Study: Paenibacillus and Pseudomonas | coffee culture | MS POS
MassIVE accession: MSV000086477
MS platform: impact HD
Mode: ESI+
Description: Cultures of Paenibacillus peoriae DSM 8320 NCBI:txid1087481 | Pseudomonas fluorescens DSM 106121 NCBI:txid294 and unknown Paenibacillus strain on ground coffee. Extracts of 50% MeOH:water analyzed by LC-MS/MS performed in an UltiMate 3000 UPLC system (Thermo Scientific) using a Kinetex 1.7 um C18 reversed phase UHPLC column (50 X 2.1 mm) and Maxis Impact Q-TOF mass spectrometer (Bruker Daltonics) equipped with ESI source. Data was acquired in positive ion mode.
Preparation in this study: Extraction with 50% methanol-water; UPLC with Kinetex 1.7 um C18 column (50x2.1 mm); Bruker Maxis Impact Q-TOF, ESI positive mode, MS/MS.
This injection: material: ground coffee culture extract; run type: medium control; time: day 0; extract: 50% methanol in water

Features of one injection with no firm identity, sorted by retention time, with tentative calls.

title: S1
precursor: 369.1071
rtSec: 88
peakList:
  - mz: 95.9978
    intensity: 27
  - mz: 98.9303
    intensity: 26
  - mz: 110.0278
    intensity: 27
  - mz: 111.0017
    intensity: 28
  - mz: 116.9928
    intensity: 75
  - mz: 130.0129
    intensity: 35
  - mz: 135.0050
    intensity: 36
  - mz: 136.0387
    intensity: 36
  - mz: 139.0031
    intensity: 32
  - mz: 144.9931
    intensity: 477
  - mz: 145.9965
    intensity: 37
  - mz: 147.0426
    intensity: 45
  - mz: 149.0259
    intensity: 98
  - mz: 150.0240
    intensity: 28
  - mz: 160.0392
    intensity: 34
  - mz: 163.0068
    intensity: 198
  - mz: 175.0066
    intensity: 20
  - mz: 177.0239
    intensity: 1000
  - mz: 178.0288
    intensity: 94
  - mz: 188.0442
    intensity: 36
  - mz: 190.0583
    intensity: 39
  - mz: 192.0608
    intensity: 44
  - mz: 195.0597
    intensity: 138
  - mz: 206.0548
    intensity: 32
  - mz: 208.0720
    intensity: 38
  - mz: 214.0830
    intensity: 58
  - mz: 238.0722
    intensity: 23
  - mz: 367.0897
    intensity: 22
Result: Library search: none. Tentative formulas, best first: C17H16F3N2O4+, score 0.19.

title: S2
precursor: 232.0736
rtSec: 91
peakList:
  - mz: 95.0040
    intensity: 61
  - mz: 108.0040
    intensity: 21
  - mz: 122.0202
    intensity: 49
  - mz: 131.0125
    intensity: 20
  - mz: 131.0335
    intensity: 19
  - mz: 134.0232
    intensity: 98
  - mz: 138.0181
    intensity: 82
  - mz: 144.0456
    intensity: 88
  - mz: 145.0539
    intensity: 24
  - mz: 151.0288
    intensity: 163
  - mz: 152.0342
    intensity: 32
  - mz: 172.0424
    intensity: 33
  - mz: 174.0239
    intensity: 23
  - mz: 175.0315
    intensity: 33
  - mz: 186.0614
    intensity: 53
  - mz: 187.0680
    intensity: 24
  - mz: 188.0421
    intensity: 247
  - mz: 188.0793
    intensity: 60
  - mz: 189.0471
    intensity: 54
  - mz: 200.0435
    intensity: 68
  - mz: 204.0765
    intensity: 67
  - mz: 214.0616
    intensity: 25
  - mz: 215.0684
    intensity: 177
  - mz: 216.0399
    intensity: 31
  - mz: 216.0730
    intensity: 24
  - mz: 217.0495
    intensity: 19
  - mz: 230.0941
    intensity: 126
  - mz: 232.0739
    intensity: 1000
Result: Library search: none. No formula scored well. Mass differences fit H2O to 214.0616.

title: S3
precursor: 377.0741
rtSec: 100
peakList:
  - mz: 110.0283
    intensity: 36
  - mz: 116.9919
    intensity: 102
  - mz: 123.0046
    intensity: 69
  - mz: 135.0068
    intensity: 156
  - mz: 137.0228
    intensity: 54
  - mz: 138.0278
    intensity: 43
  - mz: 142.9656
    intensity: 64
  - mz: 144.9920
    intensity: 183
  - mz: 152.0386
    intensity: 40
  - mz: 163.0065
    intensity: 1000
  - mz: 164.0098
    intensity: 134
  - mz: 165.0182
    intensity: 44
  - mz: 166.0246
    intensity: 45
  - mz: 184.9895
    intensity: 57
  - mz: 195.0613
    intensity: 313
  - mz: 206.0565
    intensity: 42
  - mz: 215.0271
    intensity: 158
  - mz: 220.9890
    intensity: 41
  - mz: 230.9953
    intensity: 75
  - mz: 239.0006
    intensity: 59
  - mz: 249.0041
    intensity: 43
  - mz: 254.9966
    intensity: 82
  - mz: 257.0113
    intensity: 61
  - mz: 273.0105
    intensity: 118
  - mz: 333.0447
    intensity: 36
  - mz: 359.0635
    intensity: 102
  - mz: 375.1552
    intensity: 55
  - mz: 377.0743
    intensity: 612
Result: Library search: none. No formula scored well. Mass differences fit H2O to 359.0635.

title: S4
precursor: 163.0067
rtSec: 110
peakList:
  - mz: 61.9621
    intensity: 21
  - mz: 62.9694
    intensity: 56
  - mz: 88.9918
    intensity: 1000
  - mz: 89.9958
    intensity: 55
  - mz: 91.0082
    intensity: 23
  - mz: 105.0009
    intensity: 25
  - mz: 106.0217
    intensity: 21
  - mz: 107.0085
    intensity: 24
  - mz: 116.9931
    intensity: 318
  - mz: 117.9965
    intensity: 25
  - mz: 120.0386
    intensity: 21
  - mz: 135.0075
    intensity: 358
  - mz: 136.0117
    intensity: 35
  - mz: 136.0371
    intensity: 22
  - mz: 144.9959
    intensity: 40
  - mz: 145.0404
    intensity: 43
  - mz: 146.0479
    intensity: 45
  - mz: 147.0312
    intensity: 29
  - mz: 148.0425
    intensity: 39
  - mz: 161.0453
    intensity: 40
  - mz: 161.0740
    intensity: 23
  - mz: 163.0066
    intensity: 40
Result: Reads as metal adduct ion. Estimated probability 0.52.

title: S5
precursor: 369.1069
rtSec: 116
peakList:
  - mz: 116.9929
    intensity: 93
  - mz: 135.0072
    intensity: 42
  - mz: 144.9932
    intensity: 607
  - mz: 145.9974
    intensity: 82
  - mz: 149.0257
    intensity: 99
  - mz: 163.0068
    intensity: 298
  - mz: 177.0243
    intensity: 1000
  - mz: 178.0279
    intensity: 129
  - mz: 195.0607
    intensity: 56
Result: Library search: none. Tentative formulas, best first: C17H16F3N2O4+, score 0.28.

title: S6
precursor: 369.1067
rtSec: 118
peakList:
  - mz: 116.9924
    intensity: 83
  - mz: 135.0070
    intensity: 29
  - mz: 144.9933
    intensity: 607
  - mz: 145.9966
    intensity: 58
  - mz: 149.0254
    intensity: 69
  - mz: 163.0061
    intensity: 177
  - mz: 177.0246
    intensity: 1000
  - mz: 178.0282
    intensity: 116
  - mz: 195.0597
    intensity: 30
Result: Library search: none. Tentative formulas, best first: C17H16F3N2O4+, score 0.28.

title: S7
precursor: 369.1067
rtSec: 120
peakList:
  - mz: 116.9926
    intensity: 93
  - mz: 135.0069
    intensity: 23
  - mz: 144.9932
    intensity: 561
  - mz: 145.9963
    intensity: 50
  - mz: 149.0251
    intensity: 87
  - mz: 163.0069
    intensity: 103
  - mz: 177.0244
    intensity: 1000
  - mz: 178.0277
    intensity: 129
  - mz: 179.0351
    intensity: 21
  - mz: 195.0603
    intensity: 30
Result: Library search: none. Tentative formulas, best first: C17H16F3N2O4+, score 0.28.

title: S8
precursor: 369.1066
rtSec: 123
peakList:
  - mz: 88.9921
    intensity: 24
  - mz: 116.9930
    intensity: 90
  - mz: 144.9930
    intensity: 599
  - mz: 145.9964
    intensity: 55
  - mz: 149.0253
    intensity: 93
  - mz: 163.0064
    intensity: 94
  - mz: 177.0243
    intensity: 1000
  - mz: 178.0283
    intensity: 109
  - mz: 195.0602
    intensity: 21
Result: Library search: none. Tentative formulas, best first: C17H16F3N2O4+, score 0.25.

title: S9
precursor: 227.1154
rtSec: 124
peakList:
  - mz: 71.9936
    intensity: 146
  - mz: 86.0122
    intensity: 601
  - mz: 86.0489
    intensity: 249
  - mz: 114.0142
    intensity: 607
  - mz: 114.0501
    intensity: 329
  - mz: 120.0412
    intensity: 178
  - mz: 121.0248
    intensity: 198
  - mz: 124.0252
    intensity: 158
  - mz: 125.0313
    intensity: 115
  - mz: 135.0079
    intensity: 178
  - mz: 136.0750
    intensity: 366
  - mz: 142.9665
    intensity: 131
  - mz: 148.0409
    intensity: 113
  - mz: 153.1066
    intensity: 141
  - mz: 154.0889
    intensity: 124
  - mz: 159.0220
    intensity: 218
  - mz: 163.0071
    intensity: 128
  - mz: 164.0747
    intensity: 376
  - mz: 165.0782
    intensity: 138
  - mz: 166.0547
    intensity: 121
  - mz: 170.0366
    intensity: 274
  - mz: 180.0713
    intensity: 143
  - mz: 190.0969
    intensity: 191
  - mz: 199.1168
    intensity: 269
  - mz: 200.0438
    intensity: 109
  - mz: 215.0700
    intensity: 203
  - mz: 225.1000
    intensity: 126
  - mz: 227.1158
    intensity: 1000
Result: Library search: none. No formula scored well.

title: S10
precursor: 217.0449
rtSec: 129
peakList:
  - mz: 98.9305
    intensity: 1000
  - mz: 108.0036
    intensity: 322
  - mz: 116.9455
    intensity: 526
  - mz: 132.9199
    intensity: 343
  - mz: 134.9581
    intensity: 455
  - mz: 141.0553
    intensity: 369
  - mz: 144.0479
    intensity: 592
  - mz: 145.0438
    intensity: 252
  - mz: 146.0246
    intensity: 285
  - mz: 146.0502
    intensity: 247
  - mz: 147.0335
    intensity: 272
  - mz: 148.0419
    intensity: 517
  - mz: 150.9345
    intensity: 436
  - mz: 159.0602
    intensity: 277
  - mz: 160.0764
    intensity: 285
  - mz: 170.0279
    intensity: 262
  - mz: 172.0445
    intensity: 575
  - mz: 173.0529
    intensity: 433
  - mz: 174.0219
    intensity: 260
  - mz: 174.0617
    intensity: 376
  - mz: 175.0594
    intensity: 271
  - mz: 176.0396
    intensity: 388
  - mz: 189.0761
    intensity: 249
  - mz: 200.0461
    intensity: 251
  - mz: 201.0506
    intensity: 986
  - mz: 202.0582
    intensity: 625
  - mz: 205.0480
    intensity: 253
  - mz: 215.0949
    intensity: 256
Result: Reads as inorganic or metal-containing ion. A better scan would help confirm this. Estimated probability 0.75.

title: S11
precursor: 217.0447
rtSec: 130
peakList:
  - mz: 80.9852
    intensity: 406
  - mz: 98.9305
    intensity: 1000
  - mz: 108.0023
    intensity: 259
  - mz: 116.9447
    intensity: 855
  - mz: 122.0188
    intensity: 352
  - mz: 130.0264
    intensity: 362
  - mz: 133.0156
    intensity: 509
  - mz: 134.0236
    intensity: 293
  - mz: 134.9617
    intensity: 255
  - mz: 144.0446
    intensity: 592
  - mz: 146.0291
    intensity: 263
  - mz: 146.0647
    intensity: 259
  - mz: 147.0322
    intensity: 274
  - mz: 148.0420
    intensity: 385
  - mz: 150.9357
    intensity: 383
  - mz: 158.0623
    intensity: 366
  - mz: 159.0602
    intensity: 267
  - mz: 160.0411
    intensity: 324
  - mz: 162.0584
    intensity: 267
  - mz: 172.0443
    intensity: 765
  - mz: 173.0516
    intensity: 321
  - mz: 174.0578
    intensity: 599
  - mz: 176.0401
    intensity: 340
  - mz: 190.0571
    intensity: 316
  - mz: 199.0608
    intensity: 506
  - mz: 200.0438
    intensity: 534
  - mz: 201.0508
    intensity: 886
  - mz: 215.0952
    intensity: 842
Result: Reads as inorganic or metal-containing ion. A better scan would help confirm this. Estimated probability 0.78.

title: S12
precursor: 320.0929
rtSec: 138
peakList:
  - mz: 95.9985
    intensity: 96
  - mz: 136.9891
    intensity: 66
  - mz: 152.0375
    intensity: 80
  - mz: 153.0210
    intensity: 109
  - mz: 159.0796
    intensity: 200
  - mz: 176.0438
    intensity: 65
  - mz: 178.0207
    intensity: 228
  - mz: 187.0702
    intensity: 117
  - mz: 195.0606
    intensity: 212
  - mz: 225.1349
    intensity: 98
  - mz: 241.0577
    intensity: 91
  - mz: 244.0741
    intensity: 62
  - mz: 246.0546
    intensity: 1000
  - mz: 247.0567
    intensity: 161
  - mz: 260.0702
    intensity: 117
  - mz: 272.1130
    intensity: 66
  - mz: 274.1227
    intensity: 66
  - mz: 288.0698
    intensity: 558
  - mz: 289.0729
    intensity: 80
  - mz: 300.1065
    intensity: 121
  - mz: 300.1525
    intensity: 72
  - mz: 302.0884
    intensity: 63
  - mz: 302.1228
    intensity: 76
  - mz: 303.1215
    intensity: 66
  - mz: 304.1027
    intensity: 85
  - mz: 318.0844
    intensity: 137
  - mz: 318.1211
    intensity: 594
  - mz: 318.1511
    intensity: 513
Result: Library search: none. No formula scored well. Mass differences fit C2H4O2 to 260.0702.

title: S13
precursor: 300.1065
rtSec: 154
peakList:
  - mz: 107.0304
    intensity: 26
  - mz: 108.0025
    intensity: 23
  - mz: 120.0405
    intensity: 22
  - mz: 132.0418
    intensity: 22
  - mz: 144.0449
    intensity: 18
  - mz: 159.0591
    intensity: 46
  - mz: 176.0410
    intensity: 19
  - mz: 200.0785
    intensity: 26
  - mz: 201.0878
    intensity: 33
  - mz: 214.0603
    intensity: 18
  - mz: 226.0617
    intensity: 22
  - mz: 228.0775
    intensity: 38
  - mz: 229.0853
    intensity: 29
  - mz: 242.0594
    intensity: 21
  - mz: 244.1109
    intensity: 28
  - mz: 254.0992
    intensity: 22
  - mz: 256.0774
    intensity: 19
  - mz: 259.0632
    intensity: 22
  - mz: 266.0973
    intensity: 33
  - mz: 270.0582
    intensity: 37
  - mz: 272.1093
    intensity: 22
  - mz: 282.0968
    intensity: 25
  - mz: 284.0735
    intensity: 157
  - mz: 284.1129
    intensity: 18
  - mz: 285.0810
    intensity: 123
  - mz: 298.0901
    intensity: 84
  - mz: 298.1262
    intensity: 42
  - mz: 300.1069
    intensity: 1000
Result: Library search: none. No formula scored well. Mass differences fit CO to 272.1093, CH2O2 to 254.0992.

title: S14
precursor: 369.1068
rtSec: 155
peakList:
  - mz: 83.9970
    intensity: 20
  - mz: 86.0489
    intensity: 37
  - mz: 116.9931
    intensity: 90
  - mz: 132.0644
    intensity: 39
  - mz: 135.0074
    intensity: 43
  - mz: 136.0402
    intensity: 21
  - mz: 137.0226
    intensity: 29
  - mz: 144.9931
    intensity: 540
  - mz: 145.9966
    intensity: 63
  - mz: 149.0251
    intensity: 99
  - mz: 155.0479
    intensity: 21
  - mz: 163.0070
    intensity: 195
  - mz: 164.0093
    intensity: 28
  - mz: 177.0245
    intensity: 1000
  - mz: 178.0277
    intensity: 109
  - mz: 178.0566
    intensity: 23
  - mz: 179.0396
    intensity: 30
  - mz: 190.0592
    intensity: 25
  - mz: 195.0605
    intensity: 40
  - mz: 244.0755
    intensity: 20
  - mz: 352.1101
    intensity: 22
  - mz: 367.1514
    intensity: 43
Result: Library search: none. Tentative formulas, best first: C17H16F3N2O4+, score 0.13.

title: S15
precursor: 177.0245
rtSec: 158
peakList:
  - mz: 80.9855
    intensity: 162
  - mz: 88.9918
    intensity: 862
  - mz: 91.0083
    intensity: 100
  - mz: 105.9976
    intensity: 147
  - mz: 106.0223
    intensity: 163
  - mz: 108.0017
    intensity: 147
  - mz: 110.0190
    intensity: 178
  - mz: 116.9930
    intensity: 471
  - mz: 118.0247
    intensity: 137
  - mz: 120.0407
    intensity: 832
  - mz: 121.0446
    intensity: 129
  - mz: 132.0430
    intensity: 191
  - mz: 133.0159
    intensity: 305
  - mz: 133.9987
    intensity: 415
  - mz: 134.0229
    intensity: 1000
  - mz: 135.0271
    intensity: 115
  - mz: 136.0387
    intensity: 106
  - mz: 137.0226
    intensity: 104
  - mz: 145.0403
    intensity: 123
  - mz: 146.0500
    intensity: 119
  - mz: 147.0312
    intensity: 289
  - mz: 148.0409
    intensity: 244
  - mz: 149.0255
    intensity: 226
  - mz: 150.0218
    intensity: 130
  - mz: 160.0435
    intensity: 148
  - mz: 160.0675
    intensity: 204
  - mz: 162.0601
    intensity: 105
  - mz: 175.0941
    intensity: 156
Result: Probably not a sample metabolite as such: calcium adduct ion, CaC5H12NOCl+. Estimated probability 0.59.
